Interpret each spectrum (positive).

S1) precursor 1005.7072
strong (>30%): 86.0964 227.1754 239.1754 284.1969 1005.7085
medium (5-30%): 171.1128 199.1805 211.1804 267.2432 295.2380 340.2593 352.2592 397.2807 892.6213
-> By mass alone: 171.1128 C8H15N2O2+, 86.0964 C5H12N+. Often a marker: 86.0964 (leucine or isoleucine immonium); isomers are possible. Retention 7.4 min.

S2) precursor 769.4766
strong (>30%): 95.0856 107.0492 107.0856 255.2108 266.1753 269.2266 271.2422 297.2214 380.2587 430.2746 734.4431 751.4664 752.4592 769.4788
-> Precursor loses H2O to 751.4664. By mass alone: 107.0856 C8H11+, 107.0492 C7H7O+, 95.0856 C7H11+. Retention 7.4 min.

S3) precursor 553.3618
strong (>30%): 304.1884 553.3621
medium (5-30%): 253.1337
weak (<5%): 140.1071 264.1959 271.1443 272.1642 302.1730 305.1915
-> By mass alone: 140.1071 C8H14NO+. Formula candidates: C26H54N2O8P+ 0.27. Retention 7.4 min.

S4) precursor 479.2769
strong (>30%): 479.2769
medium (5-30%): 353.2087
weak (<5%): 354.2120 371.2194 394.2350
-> C28H40NaO5+; most likely C28H40O5 as [M+Na]+. No structure assigned. Retention 7.4 min.

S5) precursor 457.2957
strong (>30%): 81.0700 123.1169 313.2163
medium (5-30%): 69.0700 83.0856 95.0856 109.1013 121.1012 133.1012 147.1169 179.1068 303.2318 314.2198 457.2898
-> Ion formula probably C28H41O5+. Retention 7.4 min.

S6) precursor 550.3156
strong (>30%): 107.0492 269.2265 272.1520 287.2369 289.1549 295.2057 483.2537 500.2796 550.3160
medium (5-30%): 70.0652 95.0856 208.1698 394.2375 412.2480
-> By mass alone: 107.0492 C7H7O+, 95.0856 C7H11+, 70.0652 C4H8N+. Often a marker: 70.0652 (proline immonium); isomers are possible. Formula candidates: C33H44NO6+ 0.18. Retention 7.5 min.

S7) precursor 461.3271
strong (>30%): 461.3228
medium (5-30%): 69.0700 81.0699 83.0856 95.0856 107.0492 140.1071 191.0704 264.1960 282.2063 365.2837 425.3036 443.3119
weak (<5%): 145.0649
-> By mass alone: 140.1071 C8H14NO+, 107.0492 C7H7O+, 95.0856 C7H11+, 83.0856 C6H11+, 81.0699 C6H9+, 69.0700 C5H9+. Retention 7.5 min.

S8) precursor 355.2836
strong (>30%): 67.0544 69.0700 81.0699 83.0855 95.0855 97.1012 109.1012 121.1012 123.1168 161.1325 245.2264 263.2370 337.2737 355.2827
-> Precursor loses H2O to 337.2737. C21H39O4+; most likely C21H38O4 as [M+H]+. No structure assigned. Retention 7.5 min.

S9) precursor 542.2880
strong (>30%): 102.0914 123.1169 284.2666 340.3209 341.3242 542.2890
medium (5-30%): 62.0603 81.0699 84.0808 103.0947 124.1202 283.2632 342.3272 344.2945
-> Ion formula C32H41NNaO5+; adduct and structure open. Another ion of the same compound would help confirm this. Retention 7.5 min.

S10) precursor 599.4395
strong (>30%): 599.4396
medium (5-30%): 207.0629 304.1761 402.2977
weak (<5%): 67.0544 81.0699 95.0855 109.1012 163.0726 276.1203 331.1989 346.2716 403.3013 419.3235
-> Ion formula probably C34H60N2NaO5+. Retention 7.5 min.

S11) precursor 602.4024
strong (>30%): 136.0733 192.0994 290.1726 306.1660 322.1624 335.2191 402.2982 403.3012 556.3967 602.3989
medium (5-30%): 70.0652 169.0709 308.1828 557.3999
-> Precursor loses CH2O2 to 556.3967. By mass alone: 70.0652 C4H8N+. Often a marker: 70.0652 (proline immonium); isomers are possible. Retention 7.5 min.

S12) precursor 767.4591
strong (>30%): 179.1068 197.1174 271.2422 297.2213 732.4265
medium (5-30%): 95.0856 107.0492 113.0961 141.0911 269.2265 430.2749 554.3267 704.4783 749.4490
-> Precursor loses H2O to 749.4490. By mass alone: 141.0911 C8H13O2+, 113.0961 C7H13O+, 107.0492 C7H7O+, 95.0856 C7H11+. Retention 7.5 min.

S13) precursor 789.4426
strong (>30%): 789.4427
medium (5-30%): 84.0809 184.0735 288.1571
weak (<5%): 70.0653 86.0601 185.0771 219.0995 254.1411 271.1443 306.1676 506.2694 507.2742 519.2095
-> By mass alone: 86.0601 C4H8NO+, 84.0809 C5H10N+, 70.0653 C4H8N+. Often a marker: 84.0809 (lysine or pipecolate immonium), 70.0653 (proline immonium); isomers are possible. Retention 7.5 min.

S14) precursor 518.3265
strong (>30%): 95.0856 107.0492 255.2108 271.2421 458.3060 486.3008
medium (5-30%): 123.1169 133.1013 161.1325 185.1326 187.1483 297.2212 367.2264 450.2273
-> Precursor loses CH4O to 486.3008, C2H4O2 to 458.3060. By mass alone: 161.1325 C12H17+, 133.1013 C10H13+, 123.1169 C9H15+, 107.0492 C7H7O+, 95.0856 C7H11+. Formula candidates: C33H44NO4+ 0.79. Retention 7.5 min.

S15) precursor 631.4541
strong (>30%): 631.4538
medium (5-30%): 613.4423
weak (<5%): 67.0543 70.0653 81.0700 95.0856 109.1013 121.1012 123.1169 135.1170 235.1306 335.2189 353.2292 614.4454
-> By mass alone: 135.1170 C10H15+, 123.1169 C9H15+, 121.1012 C9H13+, 109.1013 C8H13+, 95.0856 C7H11+, 81.0700 C6H9+, 70.0653 C4H8N+, 67.0543 C5H7+. Often a marker: 70.0653 (proline immonium); isomers are possible. Retention 7.5 min.

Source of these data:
Organism listed for the study: Alternaria
Acquired on: Q Exactive
This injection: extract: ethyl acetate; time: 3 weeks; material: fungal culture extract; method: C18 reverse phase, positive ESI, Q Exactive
Project: Chemical and Genetic Fungal Diversity
